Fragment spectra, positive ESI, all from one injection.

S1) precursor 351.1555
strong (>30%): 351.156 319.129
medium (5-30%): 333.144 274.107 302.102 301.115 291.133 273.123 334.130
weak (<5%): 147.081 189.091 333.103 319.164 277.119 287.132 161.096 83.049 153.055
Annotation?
Ion formula probably C17H23N2O6+. A better scan would help confirm this. Retention time: 3.5 min.
Annotated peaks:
  m/z 83.049 C5H7O+
  m/z 147.081 C10H11O+
  m/z 153.055 C8H9O3+
  m/z 161.096 C11H13O+
  m/z 189.091 C12H13O2+
  m/z 273.123 C15H17N2O3+
  m/z 274.107 C15H16NO4+
  m/z 277.119 C14H17N2O4+
  m/z 302.102 C16H16NO5+
  m/z 319.129 C16H19N2O5+
  m/z 333.144 C17H21N2O5+
  m/z 351.156 precursor

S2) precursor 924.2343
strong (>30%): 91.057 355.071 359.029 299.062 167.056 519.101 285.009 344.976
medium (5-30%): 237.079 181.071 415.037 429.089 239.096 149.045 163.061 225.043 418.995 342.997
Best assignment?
Likely siloxane background ion. Retention time: 12.7 min.

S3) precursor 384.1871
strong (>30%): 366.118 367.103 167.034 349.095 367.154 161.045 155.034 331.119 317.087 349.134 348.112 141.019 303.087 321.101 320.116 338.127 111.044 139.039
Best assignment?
Ion formula probably C15H30NO10+. Another ion of the same compound would help confirm this. Retention time: 2.7 min.

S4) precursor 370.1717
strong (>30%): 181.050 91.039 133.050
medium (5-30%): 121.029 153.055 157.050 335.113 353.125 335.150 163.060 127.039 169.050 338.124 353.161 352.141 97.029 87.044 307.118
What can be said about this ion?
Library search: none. No formula scored well. By mass alone: 169.050 C8H9O4+, 163.060 C6H11O5+, 157.050 C7H9O4+, 153.055 C8H9O3+, 133.050 C5H9O4+, 127.039 C6H7O3+, 97.029 C5H5O2+, 91.039 C3H7O3+, 87.044 C4H7O2+. Retention time: 4.4 min.

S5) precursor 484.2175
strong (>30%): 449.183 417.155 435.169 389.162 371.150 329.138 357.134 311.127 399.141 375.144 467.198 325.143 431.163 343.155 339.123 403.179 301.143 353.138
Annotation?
Likely formula C23H30O10 ([M+NH4]+, ion C23H34NO10+). Retention time: 6.5 min.

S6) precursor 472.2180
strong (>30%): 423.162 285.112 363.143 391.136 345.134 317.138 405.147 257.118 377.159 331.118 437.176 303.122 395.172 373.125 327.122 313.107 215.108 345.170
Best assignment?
Likely formula C22H30O10 ([M+NH4]+, ion C22H34NO10+). Retention time: 8.2 min.

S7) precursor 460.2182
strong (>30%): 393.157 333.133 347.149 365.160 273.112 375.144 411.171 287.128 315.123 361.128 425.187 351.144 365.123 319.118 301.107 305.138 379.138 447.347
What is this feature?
Likely formula C21H30O10 ([M+NH4]+, ion C21H34NO10+). Retention time: 6.7 min.

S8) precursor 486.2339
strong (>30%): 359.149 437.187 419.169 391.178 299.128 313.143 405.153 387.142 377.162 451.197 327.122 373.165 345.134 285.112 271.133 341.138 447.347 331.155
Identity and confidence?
Likely formula C23H32O10 ([M+NH4]+, ion C23H36NO10+). Retention time: 8.0 min.

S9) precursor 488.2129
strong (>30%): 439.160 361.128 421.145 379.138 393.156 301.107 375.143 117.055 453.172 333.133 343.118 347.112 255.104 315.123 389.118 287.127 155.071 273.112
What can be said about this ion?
Ion formula probably C22H34NO11+. Retention time: 6.7 min.
Annotated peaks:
  m/z 117.055 C5H9O3+
  m/z 155.071 C8H11O3+
  m/z 255.104 C19H13N+•
  m/z 343.118 C19H19O6+
  m/z 361.128 C19H21O7+
  m/z 375.143 C20H23O7+
  m/z 379.138 C19H23O8+
  m/z 393.156 C20H25O8+
  m/z 439.160 C21H27O10+

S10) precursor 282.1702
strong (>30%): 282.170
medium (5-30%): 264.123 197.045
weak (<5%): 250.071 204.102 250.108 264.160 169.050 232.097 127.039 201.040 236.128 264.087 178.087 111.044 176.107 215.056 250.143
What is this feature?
Likely formula C15H23NO4 ([M+H]+, ion C15H24NO4+). Retention time: 2.9 min.

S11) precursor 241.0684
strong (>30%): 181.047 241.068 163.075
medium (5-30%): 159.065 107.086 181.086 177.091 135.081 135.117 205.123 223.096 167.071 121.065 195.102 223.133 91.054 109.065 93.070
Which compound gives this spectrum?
[M+Na]+ of C9H14O6; a weak lead is triacetin, CC(=O)OCC(COC(C)=O)OC(C)=O or something close to it. Retention time: 14.7 min.
Annotated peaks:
  m/z 91.054 C7H7+
  m/z 93.070 C7H9+
  m/z 109.065 C7H9O+
  m/z 121.065 C8H9O+
  m/z 159.065 C7H11O4+
  m/z 167.071 C9H11O3+
  m/z 181.047 C7H10NaO4+
  m/z 241.068 precursor

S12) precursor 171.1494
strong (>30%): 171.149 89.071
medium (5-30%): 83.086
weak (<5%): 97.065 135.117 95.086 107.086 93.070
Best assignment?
Likely formula C9H18N2O ([M+H]+, ion C9H19N2O+). Retention time: 5.6 min.
Structure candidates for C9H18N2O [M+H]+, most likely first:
  3-Cyclohexyl-1,1-dimethylurea, CN(C)C(=O)NC1CCCCC1 18%
  1-Cyclohexyl-3-ethylurea, CCNC(=O)NC1CCCCC1 5%
  not listed 77%
Annotated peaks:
  m/z 83.086 C6H11+
  m/z 89.071 C3H9N2O+
  m/z 97.065 C6H9O+
  m/z 171.149 precursor

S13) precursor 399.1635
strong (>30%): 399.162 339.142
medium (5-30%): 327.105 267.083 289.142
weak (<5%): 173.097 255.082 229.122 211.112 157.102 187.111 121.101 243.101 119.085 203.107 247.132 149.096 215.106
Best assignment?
Ion formula probably C17H28NaO9+. Another ion of the same compound would help confirm this. Retention time: 8.9 min.
Annotated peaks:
  m/z 119.085 C9H11+
  m/z 121.101 C9H13+
  m/z 149.096 C10H13O+
  m/z 157.102 C12H13+
  m/z 173.097 C12H13O+
  m/z 187.111 C13H15O+
  m/z 203.107 C13H15O2+
  m/z 211.112 C15H15O+
  m/z 215.106 C14H15O2+
  m/z 229.122 C15H17O2+
  m/z 247.132 C15H19O3+
  m/z 267.083 C11H16NaO6+
  m/z 289.142 C15H22NaO4+
  m/z 327.105 C13H20NaO8+
  m/z 339.142 C15H24NaO7+
  m/z 399.162 precursor

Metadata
Study organism: Coral reef
Sample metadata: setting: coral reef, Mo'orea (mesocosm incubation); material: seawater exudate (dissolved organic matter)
Project: IIN - Coral Reef Metabolites Moorea
